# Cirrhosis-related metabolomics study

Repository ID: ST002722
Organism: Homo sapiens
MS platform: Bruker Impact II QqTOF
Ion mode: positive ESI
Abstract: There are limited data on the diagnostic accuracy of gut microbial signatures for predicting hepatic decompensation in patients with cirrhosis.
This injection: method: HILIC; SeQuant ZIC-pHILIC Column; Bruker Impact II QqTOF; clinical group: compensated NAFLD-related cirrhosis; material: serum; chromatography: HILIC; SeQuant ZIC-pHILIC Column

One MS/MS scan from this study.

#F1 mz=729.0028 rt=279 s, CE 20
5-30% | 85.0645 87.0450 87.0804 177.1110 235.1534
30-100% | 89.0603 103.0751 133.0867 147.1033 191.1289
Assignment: By mass alone: 89.0603 C4H9O2+, 87.0450 C4H7O2+. Often a marker: 89.0603 (polyethylene glycol unit); isomers are possible. The spectrum may be mixed.
